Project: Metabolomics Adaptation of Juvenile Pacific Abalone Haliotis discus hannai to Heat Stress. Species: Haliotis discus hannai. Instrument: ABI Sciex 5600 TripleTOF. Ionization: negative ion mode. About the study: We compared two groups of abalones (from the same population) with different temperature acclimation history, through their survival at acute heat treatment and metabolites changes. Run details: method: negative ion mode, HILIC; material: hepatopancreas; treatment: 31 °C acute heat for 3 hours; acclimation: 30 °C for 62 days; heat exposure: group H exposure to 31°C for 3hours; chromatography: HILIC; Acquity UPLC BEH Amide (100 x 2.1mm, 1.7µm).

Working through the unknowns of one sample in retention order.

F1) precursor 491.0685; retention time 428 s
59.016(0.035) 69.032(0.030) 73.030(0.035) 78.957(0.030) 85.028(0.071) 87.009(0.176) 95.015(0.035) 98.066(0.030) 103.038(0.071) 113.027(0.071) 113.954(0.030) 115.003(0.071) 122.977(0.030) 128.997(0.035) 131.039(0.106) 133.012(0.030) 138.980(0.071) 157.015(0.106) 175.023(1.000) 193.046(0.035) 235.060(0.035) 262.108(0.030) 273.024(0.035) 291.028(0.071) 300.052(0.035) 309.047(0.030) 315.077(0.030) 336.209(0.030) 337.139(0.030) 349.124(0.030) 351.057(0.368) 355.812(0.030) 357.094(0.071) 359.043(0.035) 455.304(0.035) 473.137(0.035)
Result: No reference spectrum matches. No formula scored well. Fragments with one fitting formula: 115.003 C4H3O4-, 87.009 C3H3O3-.

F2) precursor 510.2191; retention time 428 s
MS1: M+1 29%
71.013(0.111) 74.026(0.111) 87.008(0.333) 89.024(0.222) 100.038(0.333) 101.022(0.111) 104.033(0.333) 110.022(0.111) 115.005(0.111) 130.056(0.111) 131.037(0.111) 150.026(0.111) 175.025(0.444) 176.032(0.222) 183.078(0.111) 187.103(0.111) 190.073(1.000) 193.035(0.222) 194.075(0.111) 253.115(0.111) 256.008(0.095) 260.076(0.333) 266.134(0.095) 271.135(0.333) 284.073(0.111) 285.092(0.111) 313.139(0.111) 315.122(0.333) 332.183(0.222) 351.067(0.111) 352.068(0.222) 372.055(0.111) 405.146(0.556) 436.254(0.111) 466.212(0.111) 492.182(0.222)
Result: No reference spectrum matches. No formula scored well. Fragments with one fitting formula: 115.005 C4H3O4-, 89.024 C3H5O3-, 87.008 C3H3O3-, 74.026 C2H4NO2-, 71.013 C3H3O2-. Commonly read as 89.024 (lactate), though other structures fit.

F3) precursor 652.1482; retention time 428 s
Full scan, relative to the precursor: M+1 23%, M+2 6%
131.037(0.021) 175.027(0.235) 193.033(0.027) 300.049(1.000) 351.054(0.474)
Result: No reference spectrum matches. Ranked ion formulas (unconfirmed): C32H30NO12S- 0.10.

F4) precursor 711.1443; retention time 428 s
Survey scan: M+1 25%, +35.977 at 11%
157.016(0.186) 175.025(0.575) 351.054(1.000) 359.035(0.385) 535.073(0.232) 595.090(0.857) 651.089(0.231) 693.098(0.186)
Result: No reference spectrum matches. Ranked ion formulas (unconfirmed): C30H31O20- 0.28.

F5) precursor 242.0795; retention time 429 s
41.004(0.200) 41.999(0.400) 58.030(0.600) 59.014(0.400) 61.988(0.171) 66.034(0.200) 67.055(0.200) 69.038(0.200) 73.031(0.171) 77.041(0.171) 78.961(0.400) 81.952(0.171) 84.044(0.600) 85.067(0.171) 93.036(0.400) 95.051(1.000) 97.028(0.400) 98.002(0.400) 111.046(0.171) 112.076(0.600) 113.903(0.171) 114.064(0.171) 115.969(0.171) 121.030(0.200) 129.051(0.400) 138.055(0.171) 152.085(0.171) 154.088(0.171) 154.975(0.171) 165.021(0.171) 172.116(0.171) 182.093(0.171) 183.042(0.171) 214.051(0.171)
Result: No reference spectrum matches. No formula scored well. Mass differences fit C2H4 to 214.051. Fragments with one fitting formula: 77.041 C6H5-, 73.031 C3H5O2-, 59.014 C2H3O2-, 58.030 C2H4NO-, 41.004 C2HO-.

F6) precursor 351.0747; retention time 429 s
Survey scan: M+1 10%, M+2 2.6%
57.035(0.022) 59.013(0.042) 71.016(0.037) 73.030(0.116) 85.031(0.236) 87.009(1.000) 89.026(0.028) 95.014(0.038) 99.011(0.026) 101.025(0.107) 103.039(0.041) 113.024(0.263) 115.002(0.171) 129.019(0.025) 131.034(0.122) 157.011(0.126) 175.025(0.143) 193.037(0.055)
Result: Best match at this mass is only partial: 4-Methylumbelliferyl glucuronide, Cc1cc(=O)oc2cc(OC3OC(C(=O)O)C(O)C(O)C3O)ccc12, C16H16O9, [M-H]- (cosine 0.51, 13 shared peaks). No formula scored well. Fragments with one fitting formula: 87.009 C3H3O3-, 85.031 C4H5O2-, 73.030 C3H5O2-.

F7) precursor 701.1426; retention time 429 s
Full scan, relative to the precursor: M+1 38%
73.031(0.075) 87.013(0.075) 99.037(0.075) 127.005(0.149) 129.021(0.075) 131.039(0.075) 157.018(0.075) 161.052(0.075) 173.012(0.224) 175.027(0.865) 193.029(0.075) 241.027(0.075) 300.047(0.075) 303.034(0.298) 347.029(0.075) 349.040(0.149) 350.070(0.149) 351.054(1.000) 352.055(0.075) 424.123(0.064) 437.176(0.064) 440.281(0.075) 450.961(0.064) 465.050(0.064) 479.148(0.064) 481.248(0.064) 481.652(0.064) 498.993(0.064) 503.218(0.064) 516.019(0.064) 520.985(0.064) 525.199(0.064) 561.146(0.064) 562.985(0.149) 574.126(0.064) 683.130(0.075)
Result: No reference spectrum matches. Ranked ion formulas (unconfirmed): C24H28F3N4O17- 0.99. The first would be C24H29F3N4O17 as [M-H]-. Under C24H28F3N4O17-: peaks explained: 683.130 C24H26F3N4O16-, 520.985 C13H8F3N2O17-, 73.031 C3H5O2-.

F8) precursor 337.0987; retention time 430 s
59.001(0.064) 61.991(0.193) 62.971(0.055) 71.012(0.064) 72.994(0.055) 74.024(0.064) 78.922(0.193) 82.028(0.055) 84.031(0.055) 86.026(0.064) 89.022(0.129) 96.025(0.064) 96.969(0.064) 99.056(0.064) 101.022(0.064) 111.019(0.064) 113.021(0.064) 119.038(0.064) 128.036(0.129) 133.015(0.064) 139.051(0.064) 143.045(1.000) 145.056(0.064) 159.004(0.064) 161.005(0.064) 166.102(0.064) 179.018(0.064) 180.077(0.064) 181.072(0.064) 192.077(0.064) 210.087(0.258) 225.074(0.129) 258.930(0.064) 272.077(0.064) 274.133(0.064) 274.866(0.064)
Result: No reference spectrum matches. No formula scored well. Fragments with one fitting formula: 128.036 C5H6NO3-, 111.019 C4H3N2O2-, 86.026 C3H4NO2-, 74.024 C2H4NO2-, 72.994 C2HO3-.

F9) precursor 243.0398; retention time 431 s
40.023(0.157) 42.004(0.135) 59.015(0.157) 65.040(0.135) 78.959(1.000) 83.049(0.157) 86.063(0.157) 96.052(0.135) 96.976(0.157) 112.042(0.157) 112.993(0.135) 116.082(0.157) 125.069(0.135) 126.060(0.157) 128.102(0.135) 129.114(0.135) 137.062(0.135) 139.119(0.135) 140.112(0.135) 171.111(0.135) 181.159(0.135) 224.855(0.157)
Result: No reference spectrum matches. No formula scored well. Fragments with one fitting formula: 112.042 C5H6NO2-, 86.063 C4H8NO-, 59.015 C2H3O2-.

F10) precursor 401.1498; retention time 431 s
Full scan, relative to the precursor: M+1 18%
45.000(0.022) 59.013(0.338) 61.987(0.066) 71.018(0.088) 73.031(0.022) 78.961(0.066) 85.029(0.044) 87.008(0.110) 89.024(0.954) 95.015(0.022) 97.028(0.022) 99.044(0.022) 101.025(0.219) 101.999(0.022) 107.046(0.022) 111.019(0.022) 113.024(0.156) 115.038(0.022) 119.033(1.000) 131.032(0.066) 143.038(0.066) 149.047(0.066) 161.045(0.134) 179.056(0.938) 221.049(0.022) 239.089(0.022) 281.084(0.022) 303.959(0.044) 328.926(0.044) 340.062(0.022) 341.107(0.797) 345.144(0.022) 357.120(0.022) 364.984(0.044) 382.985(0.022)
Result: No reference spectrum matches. No formula scored well. Fragments with one fitting formula: 89.024 C3H5O3-, 87.008 C3H3O3-, 59.013 C2H3O2-. Commonly read as 89.024 (lactate), though other structures fit.

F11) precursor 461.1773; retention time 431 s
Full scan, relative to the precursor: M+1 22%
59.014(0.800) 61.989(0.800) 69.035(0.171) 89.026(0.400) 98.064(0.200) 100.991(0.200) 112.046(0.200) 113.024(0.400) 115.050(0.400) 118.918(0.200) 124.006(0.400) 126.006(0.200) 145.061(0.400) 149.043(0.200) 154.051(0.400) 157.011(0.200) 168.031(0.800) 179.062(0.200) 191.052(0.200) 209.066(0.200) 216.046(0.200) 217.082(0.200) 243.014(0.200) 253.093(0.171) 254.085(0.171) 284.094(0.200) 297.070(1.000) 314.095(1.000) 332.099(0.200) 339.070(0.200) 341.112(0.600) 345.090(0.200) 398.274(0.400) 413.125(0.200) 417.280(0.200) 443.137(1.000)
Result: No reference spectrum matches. No formula scored well. Fragments with one fitting formula: 59.014 C2H3O2-.

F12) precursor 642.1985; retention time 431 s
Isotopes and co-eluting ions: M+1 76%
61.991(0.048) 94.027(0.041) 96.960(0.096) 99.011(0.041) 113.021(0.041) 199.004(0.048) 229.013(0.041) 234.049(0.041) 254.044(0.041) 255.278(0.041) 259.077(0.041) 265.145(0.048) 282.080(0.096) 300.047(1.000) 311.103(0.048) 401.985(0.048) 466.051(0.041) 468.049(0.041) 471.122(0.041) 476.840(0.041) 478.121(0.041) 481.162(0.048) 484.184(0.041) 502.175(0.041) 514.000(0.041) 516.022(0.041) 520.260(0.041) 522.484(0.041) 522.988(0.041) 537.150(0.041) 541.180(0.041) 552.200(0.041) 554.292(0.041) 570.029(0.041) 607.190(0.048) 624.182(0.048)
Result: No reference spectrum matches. Ranked ion formulas (unconfirmed): C32H36NO11S- 0.11.

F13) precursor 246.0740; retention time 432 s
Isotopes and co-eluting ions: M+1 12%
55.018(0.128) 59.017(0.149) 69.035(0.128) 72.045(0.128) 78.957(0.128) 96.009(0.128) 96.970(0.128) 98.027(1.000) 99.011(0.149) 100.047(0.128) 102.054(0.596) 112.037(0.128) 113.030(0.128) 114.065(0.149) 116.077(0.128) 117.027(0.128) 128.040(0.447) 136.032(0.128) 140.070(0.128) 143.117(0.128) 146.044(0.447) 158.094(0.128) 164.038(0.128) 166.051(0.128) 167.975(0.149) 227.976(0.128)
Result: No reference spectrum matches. No formula scored well. Fragments with one fitting formula: 99.011 C4H3O3-, 72.045 C3H6NO-, 55.018 C3H3O-.

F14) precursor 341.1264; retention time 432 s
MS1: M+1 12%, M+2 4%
43.022(0.053) 59.014(1.000) [C2H3O2-] 61.989(0.159) 71.012(0.515) 73.033(0.159) 75.009(0.053) [C2H3O3-] 83.010(0.106) 85.032(0.106) 87.010(0.106) [C3H3O3-] 89.025(0.987) [C3H5O3-] 89.913(0.045) 99.008(0.053) [C4H3O3-] 101.025(0.470) [C4H5O3-] 103.009(0.053) 113.026(0.159) [C5H5O3-] 119.036(0.815) [C4H7O4-] 122.003(0.053) 125.023(0.053) 130.085(0.053) 131.034(0.053) 149.048(0.106) [C5H9O5-] 161.057(0.106) 176.069(0.045) 179.062(0.264) 193.044(0.053) 195.029(0.053) 206.025(0.045) 210.085(0.045) 214.922(0.045) 221.134(0.045) 222.034(0.045) 225.099(0.045) [C8H17O7-] 227.105(0.045) 253.999(0.053) 267.183(0.053) 279.120(0.053)
Result: Best ion formula, uncertain: C16H21O8-. This spectrum alone may not be enough to confirm it. Estimated probability 0.58.

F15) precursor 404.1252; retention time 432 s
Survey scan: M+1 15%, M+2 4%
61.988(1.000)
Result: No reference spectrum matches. Ranked ion formulas (unconfirmed): C19H22N3O5S- 0.09.
